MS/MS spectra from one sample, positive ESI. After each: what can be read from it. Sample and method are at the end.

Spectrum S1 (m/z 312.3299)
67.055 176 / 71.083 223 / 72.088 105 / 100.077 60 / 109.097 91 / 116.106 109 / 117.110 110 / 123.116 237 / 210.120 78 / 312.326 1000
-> Small ions: 67.055 C5H7+. RT 311 s.

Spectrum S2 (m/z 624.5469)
85.101 245 (C6H13+) / 89.058 192 / 133.085 237 / 273.235 135 / 299.298 127 / 327.197 74 / 467.356 231 (C24H51O8+ (C10H23N lost)) / 468.363 106 / 607.511 255 (C34H71O8+ (NH3 lost)) / 624.541 1000 (C34H74NO8+ precursor)
-> Ion formula probably C34H74NO8+. (p = 0.69). RT 311 s.
Chance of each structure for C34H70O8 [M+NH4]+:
  0.10 CCCCCCCCCCOCCOCCOCCOCCOCCOCCOCCOCCCCCCCCCC
  0.03 CCCCCCCCCCCCCCCOCCOCCOCCOCCOCCOCCOCCOCCCCC
  0.87 not listed

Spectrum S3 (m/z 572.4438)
89.062 551 / 133.085 819 (C6H13O3+) / 143.102 433 / 221.143 212 / 239.150 161 (C10H23O6+) / 283.265 166 / 370.177 277 / 415.254 438 (C18H39O10+ (C10H23N lost)) / 555.409 965 (C28H59O10+ (NH3 lost)) / 572.439 1000 (C28H62NO10+ precursor)
-> Ion formula probably C28H62NO10+. A better scan would help confirm this. (p = 0.69). RT 313 s.
Chance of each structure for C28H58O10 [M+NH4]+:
  0.29 CCCCCCCCCCOCCOCCOCCOCCOCCOCCOCCOCCOCCO
  0.71 not listed

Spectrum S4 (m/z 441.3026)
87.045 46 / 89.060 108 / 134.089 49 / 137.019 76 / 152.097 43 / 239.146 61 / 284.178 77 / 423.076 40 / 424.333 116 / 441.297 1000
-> Ion formula C26H42NaO4+; adduct and structure open. This ion alone may not settle the call. RT 314 s.

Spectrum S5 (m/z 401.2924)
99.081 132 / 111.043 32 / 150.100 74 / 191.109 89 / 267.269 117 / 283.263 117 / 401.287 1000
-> Ranked ion formulas (unconfirmed): C22H41O6+, score 0.51. The first would be C22H40O6 as [M+H]+. If C22H41O6+: fragment formulas: 283.263 C18H35O2+, 267.269 C18H35O+, 111.043 C6H7O2+, 99.081 C6H11O+. RT 314 s.

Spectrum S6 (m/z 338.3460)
69.069 228 (C5H9+) / 81.070 204 (C6H9+) / 83.086 249 (C6H11+) / 95.087 148 / 97.102 257 (C7H13+) / 121.101 188 (C9H13+) / 135.115 149 / 303.304 304 (C22H39+ (H2O + NH3 lost)) / 321.316 516 (C22H41O+ (NH3 lost)) / 338.342 1000 (C22H44NO+ precursor)
-> A weak lead: FA 22:1 amide, C22H43NO, [M+H]+. (p = 0.58). RT 316 s.

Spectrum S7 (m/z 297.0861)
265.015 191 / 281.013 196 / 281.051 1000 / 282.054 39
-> Likely siloxane background ion. A better scan would help confirm this. (p = 0.92). RT 323 s.

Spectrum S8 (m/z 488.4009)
109.101 117 (C8H13+) / 127.111 76 (C8H15O+) / 327.253 1000 (C19H35O4+ (C8H19NO2 lost)) / 328.256 114
-> Ion formula probably C27H54NO6+. RT 325 s.

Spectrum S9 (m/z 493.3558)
76.076 11 / 127.111 12 (C8H15O+) / 327.189 12 / 327.252 67 / 349.236 100 (C19H34NaO4+ (C8H16O2 lost)) / 350.236 27 / 355.282 8 / 359.246 18 / 410.932 14 / 493.351 1000 (C27H50NaO6+ precursor)
-> Ion formula probably C27H50NaO6+. RT 326 s.

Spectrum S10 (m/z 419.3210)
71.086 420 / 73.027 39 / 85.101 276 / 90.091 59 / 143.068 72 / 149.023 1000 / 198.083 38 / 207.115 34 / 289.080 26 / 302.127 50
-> Ranked ion formulas (unconfirmed): C26H43O4+, score 0.19. Small ions: 90.091 C4H12NO+, 85.101 C6H13+, 71.086 C5H11+. RT 329 s.

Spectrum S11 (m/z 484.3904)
89.060 352 (C4H9O2+) / 104.994 117 / 133.086 305 (C6H13O3+) / 177.110 147 / 219.174 77 (C15H23O+) / 221.139 81 (C10H21O5+) / 227.082 1000 / 228.083 75 / 327.202 734 (C14H31O8+ (C10H23N lost)) / 467.358 494 (C24H51O8+ (NH3 lost))
-> Ion formula C24H54NO8+; adduct and structure open. (p = 1.00). RT 330 s.

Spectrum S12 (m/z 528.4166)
71.086 127 (C5H11+) / 85.102 293 / 89.060 371 (C4H9O2+) / 125.059 86 (C7H9O2+) / 133.086 276 (C6H13O3+) / 371.226 585 (C16H35O9+ (C10H23N lost)) / 388.976 163 / 475.370 88 / 511.382 1000 (C26H55O9+ (NH3 lost)) / 528.411 646 (C26H58NO9+ precursor)
-> [M+NH4]+ of C26H54O9; a weak lead is CCCCCCCCCCOCCOCCOCCOCCOCCOCCOCCOCCO or something close to it. Likely class: Organooxygen compounds. (p = 0.57). RT 331 s.
Chance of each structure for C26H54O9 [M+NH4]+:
  0.57 CCCCCCCCCCOCCOCCOCCOCCOCCOCCOCCOCCO
  0.04 CC(C)CCCCCCCOCCOCCOCCOCCOCCOCCOCCOCCO
  0.39 not listed

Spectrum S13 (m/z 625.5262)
67.054 355 (C5H7+) / 69.070 665 (C5H9+) / 81.071 913 (C6H9+) / 91.055 251 (C7H7+) / 93.069 319 / 105.070 386 (C8H9+) / 121.064 270 / 131.084 482 / 339.288 1000 (C21H39O3+) / 625.517 708 (C41H69O4+ precursor)
-> Ion formula probably C41H69O4+. A better scan would help confirm this. (p = 0.71). RT 339 s.

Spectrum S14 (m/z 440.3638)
89.060 582 (C4H9O2+) / 90.063 206 / 93.069 124 / 133.084 676 / 134.084 81 / 177.113 366 / 195.120 138 / 283.176 1000 (C12H27O7+ (C10H23N lost)) / 400.174 84 / 423.331 601 (C22H47O7+ (NH3 lost))
-> Ion C22H50NO7+, likely [M+NH4]+ of C22H46O7; structure open. A better scan would help confirm this. (p = 0.90). RT 343 s.
Chance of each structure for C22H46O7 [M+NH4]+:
  0.44 CCCCCCCCCCOCCOCCOCCOCCOCCOCCO
  0.56 not listed

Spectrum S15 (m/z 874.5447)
86.095 175 / 139.075 114 (C8H11O2+) / 429.088 53 / 509.211 55 / 691.470 441 / 692.464 143 / 716.445 63 / 815.465 492 (C47H69NaO8P+ (C3H9N lost)) / 816.456 65 (C46H68NNaO8P+ (C4H10 lost)) / 874.533 1000 (C50H78NNaO8P+ precursor)
-> Likely the lipid PC 42:11 (C50H78NO8P, [M+Na]+). A better scan would help confirm this. (p = 0.86). RT 344 s.

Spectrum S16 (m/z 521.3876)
67.054 74 (C5H7+) / 109.102 133 (C8H13+) / 127.110 59 / 235.131 59 / 327.252 254 / 349.234 148 (C19H34NaO4+ (C10H20O2 lost)) / 350.240 67 / 355.285 360 (C21H39O4+ (C8H15NaO2 lost)) / 377.265 295 (C21H38NaO4+ (C8H16O2 lost)) / 521.382 1000 (C29H54NaO6+ precursor)
-> Ion formula probably C29H54NaO6+. RT 350 s.

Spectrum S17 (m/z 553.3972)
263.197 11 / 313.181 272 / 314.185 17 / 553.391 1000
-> Ion C30H58NaO5S+, likely [M+Na]+ of C30H58O5S; structure open. (p = 0.71). RT 351 s.
Chance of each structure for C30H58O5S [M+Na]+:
  0.37 Didodecyl 3,3'-sulphinylbispropionate, CCCCCCCCCCCCOC(=O)CC[S+]([O-])CCC(=O)OCCCCCCCCCCCC
  0.63 not listed

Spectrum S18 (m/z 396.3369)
71.086 117 (C5H11+) / 89.060 655 (C4H9O2+) / 90.062 67 / 133.087 853 (C6H13O3+) / 134.089 139 / 177.112 104 (C8H17O4+) / 195.122 83 (C8H19O5+) / 239.150 1000 (C10H23O6+ (C10H23N lost)) / 240.155 100 / 379.306 386 (C20H43O6+ (NH3 lost))
-> [M+NH4]+ of C20H42O6; a weak lead is 2-[2-[2-[2-(2-decoxyethoxy)ethoxy]ethoxy]ethoxy]ethanol, CCCCCCCCCCOCCOCCOCCOCCOCCO or something close to it. (p = 0.53). RT 359 s.
Chance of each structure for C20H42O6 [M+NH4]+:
  0.34 2-[2-[2-[2-(2-decoxyethoxy)ethoxy]ethoxy]ethoxy]ethanol, CCCCCCCCCCOCCOCCOCCOCCOCCO
  0.06 CCCCC(C)CCCCOCCOCCOCCOCCOCCO
  0.04 CCCCCC(CCC)COCCOCCOCCOCCOCCO
  0.56 not listed

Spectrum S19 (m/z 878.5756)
146.982 112 (C2H5NaO4P+) / 184.073 132 / 297.259 52 (C22H33+) / 695.499 106 / 696.501 64 / 780.435 29 / 819.498 369 / 820.495 61 / 828.559 30 / 878.565 1000 (C50H82NNaO8P+ precursor)
-> Ion formula probably C50H82NNaO8P+. (p = 0.65). RT 366 s.

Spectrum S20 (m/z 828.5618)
79.053 23 / 83.086 16 / 86.096 67 (C5H12N+) / 146.982 67 (C2H5NaO4P+) / 339.289 25 (C21H39O3+) / 645.484 276 / 646.489 39 / 769.477 441 (C43H71NaO8P+ (C3H9N lost)) / 770.482 46 / 828.551 1000 (C46H80NNaO8P+ precursor)
-> Ion C46H80NNaO8P+, likely [M+Na]+ of C46H80NO8P; structure open. (p = 0.87). RT 366 s.

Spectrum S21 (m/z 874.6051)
104.108 112 (C5H14NO+) / 183.099 28 / 184.072 378 (C5H15NO4P+) / 278.108 64 / 738.473 37 (C40H69NO9P+ (C10H16 lost)) / 793.552 35 (C49H78O6P+ (CH7NO3 lost)) / 829.550 40 / 863.495 36 / 874.593 1000 (C50H85NO9P+ precursor)
-> Likely the lipid PC 42:8;O (C50H84NO9P, [M+H]+). (p = 0.72). RT 367 s.

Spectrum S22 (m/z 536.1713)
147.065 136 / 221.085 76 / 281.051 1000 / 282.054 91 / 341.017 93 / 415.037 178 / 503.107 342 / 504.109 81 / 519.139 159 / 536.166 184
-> Likely siloxane background ion. (p = 0.95). RT 371 s.

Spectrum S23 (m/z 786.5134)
120.966 130 / 164.007 175 (C2H8NNaO4P+) / 184.073 42 / 433.232 23 / 623.499 34 / 645.484 429 (C41H66NaO4+ (C2H8NO4P lost)) / 646.487 65 / 743.461 275 (C41H69NaO8P+ (C2H5N lost)) / 744.463 36 / 786.505 1000 (C43H74NNaO8P+ precursor)
-> A weak lead: PE 38:6, C43H74NO8P, [M+Na]+. (p = 0.53). RT 374 s.

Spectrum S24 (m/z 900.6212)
184.073 371 (C5H15NO4P+) / 185.079 35 / 829.552 17 (C52H78O6P+ (H9NO3 lost)) / 900.612 1000 (C52H87NO9P+ precursor)
-> A weak lead: PC 44:8;O2, C52H88NO10P, [M+H-H2O]+. (p = 0.58). RT 374 s.

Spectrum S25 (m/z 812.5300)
120.966 96 / 164.009 428 (C2H8NNaO4P+) / 184.075 158 (C12H10NO+) / 185.077 68 / 459.247 65 (C21H41NaO7P+) / 671.500 450 (C43H68NaO4+ (C2H8NO4P lost)) / 672.505 154 / 754.538 63 / 769.477 304 (C43H71NaO8P+ (C2H5N lost)) / 812.518 1000 (C45H76NNaO8P+ precursor)
-> Likely the lipid PE 40:7 (C45H76NO8P, [M+Na]+). (p = 0.78). RT 376 s.

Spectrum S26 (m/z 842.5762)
86.097 117 (C5H12N+) / 646.488 41 / 659.498 148 / 660.506 46 / 783.494 320 (C44H73NaO8P+ (C3H9N lost)) / 784.495 55 / 795.497 39 / 829.560 40 (C46H81NNaO8P+•) / 830.566 57 / 842.568 1000 (C47H82NNaO8P+ precursor)
-> Ion C47H82NNaO8P+, likely [M+Na]+ of C47H82NO8P; structure open. (p = 0.87). RT 377 s.

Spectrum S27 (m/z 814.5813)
86.096 172 (C5H12N+) / 146.981 50 (C2H5NaO4P+) / 164.007 62 (C2H8NNaO4P+) / 185.076 59 / 355.065 39 / 631.507 118 / 755.498 645 (C43H73NaO7P+ (C3H9N lost)) / 756.499 128 / 771.492 33 / 814.570 1000 (C46H82NNaO7P+ precursor)
-> Likely the lipid PC O-38:6 (C46H82NO7P, [M+Na]+). (p = 0.75). RT 383 s.

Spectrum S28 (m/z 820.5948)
184.074 324 (C5H15NO4P+) / 185.073 9 / 355.072 11 / 535.428 7 / 806.566 9 / 807.580 8 / 810.504 33 / 810.658 7 / 811.505 13 / 820.585 1000 (C47H83NO8P+ precursor)
-> Ion formula probably C47H83NO8P+. (p = 0.72). RT 383 s.

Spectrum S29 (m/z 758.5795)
184.073 418 (C5H15NO4P+) / 758.570 1000 (C42H81NO8P+ precursor)
-> Likely the lipid PC 34:2 (C42H80NO8P, [M+H]+). (p = 0.81). RT 385 s.

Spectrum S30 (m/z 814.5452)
100.111 22 (C6H14N+) / 120.966 40 / 164.008 169 (C2H8NNaO4P+) / 651.537 44 (C43H71O4+ (C2H7NNaO4P lost)) / 673.516 254 (C43H70NaO4+ (C2H8NO4P lost)) / 674.517 65 / 691.526 23 / 771.493 212 (C43H73NaO8P+ (C2H5N lost)) / 772.495 70 / 814.535 1000 (C45H78NNaO8P+ precursor)
-> Ion C45H78NNaO8P+, likely [M+Na]+ of C45H78NO8P; structure open. (p = 0.77). RT 390 s.

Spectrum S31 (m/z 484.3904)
85.100 83 / 89.059 862 (C4H9O2+) / 133.086 276 (C6H13O3+) / 177.110 69 / 202.162 67 / 223.154 182 (C10H23O5+) / 227.085 545 / 283.172 78 / 327.202 1000 (C14H31O8+ (C10H23N lost)) / 467.357 349 (C24H51O8+ (NH3 lost))
-> [M+NH4]+ of C24H50O8; a weak lead is CCCCCCCCCCOCCOCCOCCOCCOCCOCCOCCO or something close to it. (p = 0.51). RT 391 s.
Chance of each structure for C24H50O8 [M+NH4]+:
  0.28 CCCCCCCCCCOCCOCCOCCOCCOCCOCCOCCO
  0.06 CCCCCC(CCC)COCCOCCOCCOCCOCCOCCOCCO
  0.03 CC(C)CCCCCCCOCCOCCOCCOCCOCCOCCOCCO
  0.63 not listed

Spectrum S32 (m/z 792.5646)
130.159 21 / 651.535 1000 (C43H71O4+ (C2H8NO4P lost)) / 652.536 168
-> Ion formula probably C45H79NO8P+. A better scan would help confirm this. (p = 0.82). RT 396 s.

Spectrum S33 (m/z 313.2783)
67.053 572 (C5H7+) / 81.071 838 / 83.086 1000 (C6H11+) / 95.083 327 / 97.100 331 (C7H13+) / 104.978 252 / 109.102 747 (C8H13+) / 209.115 800
-> Ion formula probably C19H37O3+. A better scan would help confirm this. (p = 0.77). RT 409 s.

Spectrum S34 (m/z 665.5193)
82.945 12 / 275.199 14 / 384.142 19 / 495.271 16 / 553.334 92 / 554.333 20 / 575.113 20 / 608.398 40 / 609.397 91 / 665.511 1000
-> Ion formula probably C41H70NaO5+. This ion alone may not settle the call. RT 411 s.

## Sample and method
MS platform: 6560 Q-TOF LC/MS
Study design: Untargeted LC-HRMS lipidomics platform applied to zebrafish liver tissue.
Run type: pooled QC
Dataset: Lipidomics of zebrafish liver tissues
Keywords: lipidomics
